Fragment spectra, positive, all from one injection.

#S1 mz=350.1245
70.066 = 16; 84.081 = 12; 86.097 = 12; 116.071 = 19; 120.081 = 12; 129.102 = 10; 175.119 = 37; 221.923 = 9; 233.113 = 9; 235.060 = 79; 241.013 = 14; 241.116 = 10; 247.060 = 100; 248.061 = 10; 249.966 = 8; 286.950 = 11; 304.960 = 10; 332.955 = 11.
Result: Fragments with one fitting formula: 129.102 C6H13N2O+, 120.081 C8H10N+, 116.071 C5H10NO2+, 86.097 C5H12N+, 84.081 C5H10N+, 70.066 C4H8N+. tR 53 s.

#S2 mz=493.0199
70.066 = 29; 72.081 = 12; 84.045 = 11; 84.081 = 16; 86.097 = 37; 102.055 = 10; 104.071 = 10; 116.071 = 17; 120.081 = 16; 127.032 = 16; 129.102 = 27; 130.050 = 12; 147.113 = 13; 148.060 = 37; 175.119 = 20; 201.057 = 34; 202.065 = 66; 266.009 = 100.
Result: Fragments with one fitting formula: 130.050 C5H8NO3+, 129.102 C6H13N2O+, 120.081 C8H10N+, 116.071 C5H10NO2+, 86.097 C5H12N+, 84.081 C5H10N+, 72.081 C4H10N+, 70.066 C4H8N+. tR 56 s.

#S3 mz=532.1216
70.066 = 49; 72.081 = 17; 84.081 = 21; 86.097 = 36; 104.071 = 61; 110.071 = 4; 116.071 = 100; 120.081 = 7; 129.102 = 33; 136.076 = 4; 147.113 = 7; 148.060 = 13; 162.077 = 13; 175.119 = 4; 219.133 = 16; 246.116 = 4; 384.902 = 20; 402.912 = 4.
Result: Fragments with one fitting formula: 162.077 C6H12NO4+, 129.102 C6H13N2O+, 116.071 C5H10NO2+, 104.071 C4H10NO2+, 86.097 C5H12N+, 84.081 C5H10N+, 72.081 C4H10N+, 70.066 C4H8N+. tR 57 s.

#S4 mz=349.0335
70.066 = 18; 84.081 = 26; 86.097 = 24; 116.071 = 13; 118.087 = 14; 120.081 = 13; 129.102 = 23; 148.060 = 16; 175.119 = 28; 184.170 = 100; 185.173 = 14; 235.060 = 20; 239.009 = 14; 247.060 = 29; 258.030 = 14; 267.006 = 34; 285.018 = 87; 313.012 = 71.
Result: Losses from the precursor: CH2O2 + H2O to 285.018. Fragments with one fitting formula: 129.102 C6H13N2O+, 120.081 C8H10N+, 118.087 C5H12NO2+, 116.071 C5H10NO2+, 86.097 C5H12N+, 84.081 C5H10N+, 70.066 C4H8N+. tR 58 s.

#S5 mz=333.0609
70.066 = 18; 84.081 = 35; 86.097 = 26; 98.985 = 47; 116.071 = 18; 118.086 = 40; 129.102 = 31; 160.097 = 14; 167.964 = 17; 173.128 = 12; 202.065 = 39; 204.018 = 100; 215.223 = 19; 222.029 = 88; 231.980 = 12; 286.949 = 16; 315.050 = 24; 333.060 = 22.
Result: Losses from the precursor: C5H7NO3 to 204.018. Fragments with one fitting formula: 129.102 C6H13N2O+, 118.086 C5H12NO2+, 116.071 C5H10NO2+, 86.097 C5H12N+, 84.081 C5H10N+, 70.066 C4H8N+. tR 61 s.

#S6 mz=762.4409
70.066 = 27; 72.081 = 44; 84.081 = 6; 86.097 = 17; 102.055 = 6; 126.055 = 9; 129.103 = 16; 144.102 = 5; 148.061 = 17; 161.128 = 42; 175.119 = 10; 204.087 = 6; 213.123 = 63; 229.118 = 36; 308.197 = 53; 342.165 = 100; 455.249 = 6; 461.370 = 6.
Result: Fragments with one fitting formula: 144.102 C7H14NO2+, 129.103 C6H13N2O+, 126.055 C6H8NO2+, 102.055 C4H8NO2+, 86.097 C5H12N+, 84.081 C5H10N+, 72.081 C4H10N+, 70.066 C4H8N+. tR 70 s.

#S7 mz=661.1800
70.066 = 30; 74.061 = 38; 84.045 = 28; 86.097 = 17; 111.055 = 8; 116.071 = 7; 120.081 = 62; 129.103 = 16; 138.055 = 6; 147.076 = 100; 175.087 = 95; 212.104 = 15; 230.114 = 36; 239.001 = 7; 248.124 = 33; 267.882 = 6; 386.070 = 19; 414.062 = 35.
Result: Fragments with one fitting formula: 147.076 C5H11N2O3+, 129.103 C6H13N2O+, 120.081 C8H10N+, 111.055 C5H7N2O+, 86.097 C5H12N+, 84.045 C4H6NO+, 74.061 C3H8NO+, 70.066 C4H8N+. tR 77 s.

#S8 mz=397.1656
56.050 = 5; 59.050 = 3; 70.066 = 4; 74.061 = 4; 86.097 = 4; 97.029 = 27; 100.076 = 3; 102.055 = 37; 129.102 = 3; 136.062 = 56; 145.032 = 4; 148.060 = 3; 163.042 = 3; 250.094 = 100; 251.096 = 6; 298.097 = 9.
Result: Best ion formula, uncertain: C16H25N6O4S+. Likely class: 5'-deoxyribonucleosides. Estimated probability 0.83. tR 81 s.
Possible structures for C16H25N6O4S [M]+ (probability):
- CC(=O)C(N)CC[S+](C)CC1OC(n2cnc3c(N)ncnc32)C(O)C1O: 0.30
- CC(=O)NCCC[S+](C)CC1OC(n2cnc3c(N)ncnc32)C(O)C1O: 0.19
- not listed: 0.51

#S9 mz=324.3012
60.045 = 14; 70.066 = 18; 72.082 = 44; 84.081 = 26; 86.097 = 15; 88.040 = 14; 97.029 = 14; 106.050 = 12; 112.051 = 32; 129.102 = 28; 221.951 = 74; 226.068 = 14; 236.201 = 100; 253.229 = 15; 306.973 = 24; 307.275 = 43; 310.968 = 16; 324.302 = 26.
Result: Best ion formula, uncertain: C19H38N3O+. Estimated probability 0.61. tR 82 s.

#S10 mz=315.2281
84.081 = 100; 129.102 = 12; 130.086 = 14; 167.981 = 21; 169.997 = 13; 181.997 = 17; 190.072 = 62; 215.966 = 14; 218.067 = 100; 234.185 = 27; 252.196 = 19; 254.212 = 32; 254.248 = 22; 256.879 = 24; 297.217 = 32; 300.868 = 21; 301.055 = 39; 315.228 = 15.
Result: Best ion formula, uncertain: C16H31N2O4+. tR 83 s.

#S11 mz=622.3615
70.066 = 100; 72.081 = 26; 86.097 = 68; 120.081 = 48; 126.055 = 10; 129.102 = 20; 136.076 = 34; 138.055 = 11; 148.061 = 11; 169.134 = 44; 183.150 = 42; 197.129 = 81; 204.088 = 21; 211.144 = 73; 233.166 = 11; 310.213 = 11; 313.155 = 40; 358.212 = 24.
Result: Fragments with one fitting formula: 169.134 C9H17N2O+, 136.076 C8H10NO+, 129.102 C6H13N2O+, 126.055 C6H8NO2+, 120.081 C8H10N+, 86.097 C5H12N+, 72.081 C4H10N+, 70.066 C4H8N+. tR 88 s.

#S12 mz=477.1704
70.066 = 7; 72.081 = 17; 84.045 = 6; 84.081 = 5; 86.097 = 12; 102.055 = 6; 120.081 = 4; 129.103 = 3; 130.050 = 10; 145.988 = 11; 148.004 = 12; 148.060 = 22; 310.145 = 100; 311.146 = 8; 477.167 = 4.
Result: Fragments with one fitting formula: 130.050 C5H8NO3+, 102.055 C4H8NO2+, 86.097 C5H12N+, 84.081 C5H10N+, 72.081 C4H10N+. tR 92 s.

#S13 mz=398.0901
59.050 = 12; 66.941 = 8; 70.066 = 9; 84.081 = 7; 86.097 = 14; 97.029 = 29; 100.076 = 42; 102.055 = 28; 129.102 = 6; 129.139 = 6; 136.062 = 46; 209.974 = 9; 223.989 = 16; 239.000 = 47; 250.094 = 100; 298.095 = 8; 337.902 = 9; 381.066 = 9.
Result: Fragments with one fitting formula: 136.062 C5H6N5+, 129.102 C6H13N2O+, 102.055 C4H8NO2+, 100.076 C5H10NO+, 97.029 C5H5O2+, 86.097 C5H12N+, 84.081 C5H10N+, 70.066 C4H8N+. tR 92 s.

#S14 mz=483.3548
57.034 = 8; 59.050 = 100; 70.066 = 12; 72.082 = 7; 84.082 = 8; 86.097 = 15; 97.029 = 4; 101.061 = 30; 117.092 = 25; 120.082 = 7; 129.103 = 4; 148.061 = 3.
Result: Fragments with one fitting formula: 120.082 C8H10N+, 117.092 C6H13O2+, 101.061 C5H9O2+. tR 109 s.

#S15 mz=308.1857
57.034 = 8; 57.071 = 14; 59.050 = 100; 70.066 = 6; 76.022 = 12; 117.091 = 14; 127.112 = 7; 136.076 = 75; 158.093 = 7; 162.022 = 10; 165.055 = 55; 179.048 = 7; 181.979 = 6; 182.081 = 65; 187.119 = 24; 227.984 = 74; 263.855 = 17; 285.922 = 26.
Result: Likely Tyr-C8:0, CCCCCCCC(=O)NC(Cc1ccc(O)cc1)C(=O)O or a close isomer (C17H25NO4, [M+H]+). Likely class: Carboxylic acids and derivatives. Estimated probability 0.75. tR 142 s.
Possible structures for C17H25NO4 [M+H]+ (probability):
- Tyr-C8:0, CCCCCCCC(=O)NC(Cc1ccc(O)cc1)C(=O)O: 0.40
- CCCCC(C)CC(=O)NC(Cc1ccc(O)cc1)C(=O)O (in silico): 0.03
- CCCCCCCC(=O)NC(Cc1cccc(O)c1)C(=O)O (in silico): 0.03
- not listed: 0.54

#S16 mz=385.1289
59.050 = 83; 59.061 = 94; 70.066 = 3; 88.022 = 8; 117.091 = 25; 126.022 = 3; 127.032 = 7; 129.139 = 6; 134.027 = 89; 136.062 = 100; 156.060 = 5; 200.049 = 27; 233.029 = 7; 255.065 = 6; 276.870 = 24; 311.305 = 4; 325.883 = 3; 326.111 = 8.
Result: Tentatively S-adenosylhomocysteine, Nc1ncnc2c1ncn2C1OC(CSCCC(N)C(=O)O)C(O)C1O (C14H20N6O5S, [M+H]+). Estimated probability 0.65. tR 153 s.
Possible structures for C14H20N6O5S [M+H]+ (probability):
- S-adenosylhomocysteine, Nc1ncnc2c1ncn2C1OC(CSCCC(N)C(=O)O)C(O)C1O: 0.65
- Nc1ncnc2c1ncn2C1OC(C(O)SCCC(N)C(=O)O)CC1O: 0.03
- not listed: 0.32

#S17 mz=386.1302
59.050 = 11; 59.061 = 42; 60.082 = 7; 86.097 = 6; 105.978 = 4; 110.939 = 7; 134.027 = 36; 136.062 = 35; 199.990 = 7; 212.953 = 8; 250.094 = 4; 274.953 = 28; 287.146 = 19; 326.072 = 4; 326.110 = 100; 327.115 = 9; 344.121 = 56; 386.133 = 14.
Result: Losses from the precursor: C2H2O to 344.121, C2H4O2 to 326.110. Fragments with one fitting formula: 86.097 C5H12N+. tR 169 s.

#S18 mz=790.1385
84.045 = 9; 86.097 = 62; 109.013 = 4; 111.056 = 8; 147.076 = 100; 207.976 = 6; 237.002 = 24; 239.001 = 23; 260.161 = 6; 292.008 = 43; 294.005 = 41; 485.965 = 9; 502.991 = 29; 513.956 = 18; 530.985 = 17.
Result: Fragments with one fitting formula: 111.056 C5H7N2O+, 86.097 C5H12N+, 84.045 C4H6NO+. tR 176 s.

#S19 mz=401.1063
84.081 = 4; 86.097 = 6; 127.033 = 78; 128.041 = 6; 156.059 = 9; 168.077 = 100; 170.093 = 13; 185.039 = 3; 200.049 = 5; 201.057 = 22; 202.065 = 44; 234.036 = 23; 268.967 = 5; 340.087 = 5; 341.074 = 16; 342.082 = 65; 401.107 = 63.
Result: Likely formula C14H20N6O4S2 ([M+H]+, ion C14H21N6O4S2+). Estimated probability 0.72. tR 185 s.
Possible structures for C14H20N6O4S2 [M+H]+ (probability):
- ovothiol A disulfide, Cn1cnc(SSc2ncn(C)c2CC(N)C(=O)O)c1CC(N)C(=O)O: 0.34
- Cn1cnc(CC(N)C(=O)O)c1SSc1c(CC(N)C(=O)O)ncn1C: 0.19
- not listed: 0.47

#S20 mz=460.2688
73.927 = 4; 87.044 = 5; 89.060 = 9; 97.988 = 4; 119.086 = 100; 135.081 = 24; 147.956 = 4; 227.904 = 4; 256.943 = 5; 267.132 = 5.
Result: Candidate ion formulas, none certain: C26H38NO6+ (score 0.42, explains 62%). Fragments with one fitting formula: 135.081 C9H11O+, 119.086 C9H11+, 89.060 C4H9O2+. tR 335 s.

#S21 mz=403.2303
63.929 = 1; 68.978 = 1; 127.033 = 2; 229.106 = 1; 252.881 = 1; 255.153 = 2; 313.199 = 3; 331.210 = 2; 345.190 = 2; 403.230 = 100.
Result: Best ion formula, uncertain: C18H36NaO8+. tR 436 s.

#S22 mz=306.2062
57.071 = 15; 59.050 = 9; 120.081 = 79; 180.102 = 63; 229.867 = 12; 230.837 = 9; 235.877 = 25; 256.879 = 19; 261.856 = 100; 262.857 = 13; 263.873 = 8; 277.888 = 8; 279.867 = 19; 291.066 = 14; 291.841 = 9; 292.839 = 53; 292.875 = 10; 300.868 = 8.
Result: Likely formula C18H27NO3 ([M+H]+, ion C18H28NO3+). Some main peaks are unassigned, so the spectrum may be mixed. tR 447 s.

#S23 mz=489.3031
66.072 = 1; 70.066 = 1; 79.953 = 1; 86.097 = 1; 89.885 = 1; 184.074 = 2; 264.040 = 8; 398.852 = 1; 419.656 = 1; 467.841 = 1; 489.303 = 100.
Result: Fragments with one fitting formula: 86.097 C5H12N+, 70.066 C4H8N+. tR 499 s.

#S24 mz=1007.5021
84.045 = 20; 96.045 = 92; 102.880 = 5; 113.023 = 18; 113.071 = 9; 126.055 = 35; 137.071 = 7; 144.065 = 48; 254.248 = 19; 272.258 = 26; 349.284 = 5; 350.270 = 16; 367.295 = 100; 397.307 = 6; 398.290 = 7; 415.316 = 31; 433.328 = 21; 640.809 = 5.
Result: Fragments with one fitting formula: 137.071 C7H9N2O+, 126.055 C6H8NO2+, 113.071 C5H9N2O+, 113.023 C5H5O3+, 96.045 C5H6NO+, 84.045 C4H6NO+. tR 509 s.

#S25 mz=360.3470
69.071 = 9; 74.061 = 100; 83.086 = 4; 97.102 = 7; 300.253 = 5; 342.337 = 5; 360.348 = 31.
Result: Likely formula C21H45NO3 ([M+H]+, ion C21H46NO3+). Estimated probability 0.90. tR 826 s.

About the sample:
Source: Bathymodiolus gladius
MS platform: Q Exactive
Preparation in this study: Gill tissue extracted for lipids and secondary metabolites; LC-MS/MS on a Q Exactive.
Run details: material: gill tissue
Study: Bathymodiolus comp
Keywords: metabolomics
